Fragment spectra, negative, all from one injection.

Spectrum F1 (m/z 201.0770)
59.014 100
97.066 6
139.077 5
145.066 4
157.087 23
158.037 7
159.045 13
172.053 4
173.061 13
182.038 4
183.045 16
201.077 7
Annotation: Neutral losses: CO2 to 157.087. Candidate ion formulas, none certain: C9H13O5- 0.82. If right, neutral C9H14O5, [M-H]-. If C9H13O5-: assigned ions: 157.087 C8H13O3-, 139.077 C8H11O2-, 97.066 C6H9O-, 59.014 C2H3O2-. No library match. Energy setting: 27.5.

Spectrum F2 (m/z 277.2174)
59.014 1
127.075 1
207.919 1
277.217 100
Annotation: Ion C18H29O2-, likely [M-H]- of C18H30O2; structure open. Energy setting: 27.5.

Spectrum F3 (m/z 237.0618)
78.959 6
85.030 3
87.009 100 C3H3O3-
129.020 15 C5H5O4-
237.062 5 C8H13O8- precursor
Annotation: [M-H]- of C8H14O8; best candidate, uncertain: O=C(O)C(=O)CC(O)C(O)C(O)C(O)CO. Energy setting: 27.5.
Structure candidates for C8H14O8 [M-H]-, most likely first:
  O=C(O)C(=O)CC(O)C(O)C(O)C(O)CO (0.52)
  3-Deoxy-manno-oct-2-ulosonic acid, O=C(O)C1(O)CC(O)C(O)C(C(O)CO)O1 (0.26)
  not listed (0.22)

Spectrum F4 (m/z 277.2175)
59.014 3 C2H3O2-
70.075 1
71.014 1 C3H3O2-
205.159 1 C14H21O- (loss of C4H8O)
233.228 1 C17H29- (loss of CO2)
259.207 1 C18H27O- (loss of H2O)
275.201 1
277.217 100 C18H29O2- precursor
Annotation: Ion C18H29O2-, likely [M-H]- of C18H30O2; structure open. Likely class: Fatty Acyls. Energy setting: 27.5.

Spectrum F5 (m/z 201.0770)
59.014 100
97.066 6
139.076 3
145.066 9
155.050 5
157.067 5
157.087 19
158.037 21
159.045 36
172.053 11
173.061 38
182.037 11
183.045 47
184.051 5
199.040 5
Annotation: Neutral losses: CO2 to 157.087. Small ions: 157.087 C8H13O3-, 97.066 C6H9O-, 59.014 C2H3O2-. No confident formula. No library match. Energy setting: 27.5.

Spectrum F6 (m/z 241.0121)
69.057 42
69.061 49
71.014 29 C3H3O2-
78.959 33 CClO2-
82.030 17
93.035 52 C6H5O-
99.009 34 C4H3O3-
111.009 22 C5H3O3-
112.988 100 C4HO4-
129.020 15 C5H5O4-
137.024 22 C7H5O3-
142.998 59 C5H3O5- (loss of C2H7ClO2)
145.014 16 C5H5O5- (loss of C2H5ClO2)
149.009 16 C4H5O6- (loss of C3H5ClO)
151.025 18 C4H7O6- (loss of C3H3ClO)
173.009 78 C6H5O6- (loss of CH5ClO)
173.046 48 C7H9O5- (loss of HClO2)
205.036 31 C7H9O7- (loss of HCl)
Annotation: Tentative composition C7H10ClO7-. Energy setting: 27.5.

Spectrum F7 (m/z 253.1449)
59.014 100 C2H3O2-
69.027 7
69.032 7
83.050 8 C5H7O-
93.034 4
149.097 4
181.087 4 C10H13O3- (loss of C4H8O)
193.124 7 C12H17O2- (loss of C2H4O2)
253.144 45 C14H21O4- precursor
Annotation: Ion C14H21O4-, likely [M-H]- of C14H22O4; structure open. Energy setting: 27.5.

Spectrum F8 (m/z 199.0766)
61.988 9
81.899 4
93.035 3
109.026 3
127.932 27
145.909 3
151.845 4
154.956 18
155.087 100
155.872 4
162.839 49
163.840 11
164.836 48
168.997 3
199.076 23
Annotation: Ion C13H11O2-, likely [M-H]- of C13H12O2; structure open. Some main peaks are unassigned, so the spectrum may be mixed. Energy setting: 27.5.

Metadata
Species named by the depositors: Schisandra chinensis
Mass spectrometer: Q Exactive
Title: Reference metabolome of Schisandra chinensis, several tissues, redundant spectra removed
